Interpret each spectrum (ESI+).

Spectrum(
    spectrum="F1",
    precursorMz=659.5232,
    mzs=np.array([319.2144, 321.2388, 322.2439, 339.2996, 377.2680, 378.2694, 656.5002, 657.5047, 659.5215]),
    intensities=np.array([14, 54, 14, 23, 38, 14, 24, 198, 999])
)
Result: Ion formula C39H72NaO6+; adduct and structure open. It comes off at 664 s.

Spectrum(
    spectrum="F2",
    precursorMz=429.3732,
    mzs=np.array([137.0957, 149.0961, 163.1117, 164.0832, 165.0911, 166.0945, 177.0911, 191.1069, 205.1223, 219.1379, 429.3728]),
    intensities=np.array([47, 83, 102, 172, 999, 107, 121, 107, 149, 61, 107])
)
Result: Likely formula C29H48O2 ([M+H]+, ion C29H49O2+). Likely class: Prenol lipids. Estimated probability 0.74. It comes off at 669 s.
Annotated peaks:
429.3728 C29H49O2+ (precursor)
219.1379 C14H19O2+
205.1223 C13H17O2+
191.1069 C12H15O2+
177.0911 C11H13O2+
165.0911 C10H13O2+
164.0832 C10H12O2+•
163.1117 C11H15O+
149.0961 C10H13O+
137.0957 C9H13O+
Candidates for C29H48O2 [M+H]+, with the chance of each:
C=C(C)CCCC(C)CCCC(C)CCCC1(C)CCc2c(C)c(O)c(C)c(C)c2O1, p=0.30
C=C(C)C(CCC(C)CCCC(C)C)CCC1(C)CCc2c(C)c(O)c(C)c(C)c2O1, p=0.03
other, p=0.67

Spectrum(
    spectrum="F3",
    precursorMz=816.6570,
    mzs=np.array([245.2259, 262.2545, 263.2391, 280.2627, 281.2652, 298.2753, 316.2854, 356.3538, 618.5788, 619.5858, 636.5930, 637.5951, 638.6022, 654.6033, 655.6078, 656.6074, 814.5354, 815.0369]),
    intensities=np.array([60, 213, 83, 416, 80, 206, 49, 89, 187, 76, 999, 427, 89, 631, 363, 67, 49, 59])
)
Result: A weak lead: HexCer 40:1;O4, C46H89NO10, [M+H]+. Estimated probability 0.67. It comes off at 686 s.
Annotated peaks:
654.6033 C40H80NO5+
636.5930 C40H78NO4+
316.2854 C18H38NO3+
280.2627 C18H34NO+
245.2259 C18H29+

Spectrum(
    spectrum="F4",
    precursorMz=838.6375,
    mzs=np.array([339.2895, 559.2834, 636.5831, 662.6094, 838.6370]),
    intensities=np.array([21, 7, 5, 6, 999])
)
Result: A weak lead: HexCer 40:1;O4, C46H89NO10, [M+Na]+. Another ion of the same compound would help confirm this. Estimated probability 0.62. It comes off at 687 s.
Annotated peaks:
838.6370 C46H89NNaO10+ (precursor)
662.6094 C42H80NO4+
339.2895 C21H39O3+

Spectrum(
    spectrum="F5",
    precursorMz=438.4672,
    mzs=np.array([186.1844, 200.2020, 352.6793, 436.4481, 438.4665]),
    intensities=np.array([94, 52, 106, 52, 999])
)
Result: Tentative composition C29H60NO+. This scan alone may not settle the call. It comes off at 708 s.

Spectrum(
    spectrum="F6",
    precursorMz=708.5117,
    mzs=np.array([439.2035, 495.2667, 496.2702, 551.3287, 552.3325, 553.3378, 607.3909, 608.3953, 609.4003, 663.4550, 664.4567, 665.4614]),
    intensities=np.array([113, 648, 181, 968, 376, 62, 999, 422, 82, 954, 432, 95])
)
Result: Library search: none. Tentative formulas, best first: C44H71NO4P+ (51% of fragment height). It comes off at 710 s.

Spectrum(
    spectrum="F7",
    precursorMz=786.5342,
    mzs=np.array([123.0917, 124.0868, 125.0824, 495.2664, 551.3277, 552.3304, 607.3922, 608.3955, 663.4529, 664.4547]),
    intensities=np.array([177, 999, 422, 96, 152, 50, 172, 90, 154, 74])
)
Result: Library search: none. No confident formula. Low-mass fragments fit 125.0824 C5H9N4+, 124.0868 C6H10N3+, 123.0917 C7H11N2+. It comes off at 710 s.

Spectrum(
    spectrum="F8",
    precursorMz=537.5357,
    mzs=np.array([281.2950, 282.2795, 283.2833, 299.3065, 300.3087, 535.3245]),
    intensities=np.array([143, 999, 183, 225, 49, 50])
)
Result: Tentatively N-[2-(hexadecanoylamino)ethyl]hexadecanamide, CCCCCCCCCCCCCCCC(=O)NCCNC(=O)CCCCCCCCCCCCCCC or a related isomer (C34H68N2O2, [M+H]+). Likely class: Fatty Acyls. Estimated probability 0.68. It comes off at 719 s.
Annotated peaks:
299.3065 C18H39N2O+
282.2795 C18H36NO+
281.2950 C18H37N2+
Candidates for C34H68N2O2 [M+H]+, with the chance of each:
N-[2-(hexadecanoylamino)ethyl]hexadecanamide, CCCCCCCCCCCCCCCC(=O)NCCNC(=O)CCCCCCCCCCCCCCC, p=0.68
other, p=0.32

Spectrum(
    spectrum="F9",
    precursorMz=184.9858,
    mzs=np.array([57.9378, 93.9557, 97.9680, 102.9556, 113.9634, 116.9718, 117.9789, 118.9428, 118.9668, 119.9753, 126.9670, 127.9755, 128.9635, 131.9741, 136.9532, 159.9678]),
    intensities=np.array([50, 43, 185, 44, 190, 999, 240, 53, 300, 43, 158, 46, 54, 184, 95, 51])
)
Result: Reads as inorganic or metal-containing ion. Estimated probability 0.80. It comes off at 795 s.

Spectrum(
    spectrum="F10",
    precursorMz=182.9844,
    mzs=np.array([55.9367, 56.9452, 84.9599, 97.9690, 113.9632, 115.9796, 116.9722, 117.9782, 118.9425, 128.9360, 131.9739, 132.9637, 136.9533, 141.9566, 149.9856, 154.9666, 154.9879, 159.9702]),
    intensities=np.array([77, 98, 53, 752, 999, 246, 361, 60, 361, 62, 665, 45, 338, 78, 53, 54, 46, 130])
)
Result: Reads as inorganic or metal-containing ion. Estimated probability 0.80. It comes off at 802 s.

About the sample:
Source given for the study: food metagenome
MS platform: maXis
Preparation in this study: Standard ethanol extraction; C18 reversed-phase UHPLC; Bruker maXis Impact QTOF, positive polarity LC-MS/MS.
Run details: method: C18 RP-UHPLC, positive mode, maXis Impact; extract: ethanol
Data set: GFOP - Food - Plate11 grain nut
Repository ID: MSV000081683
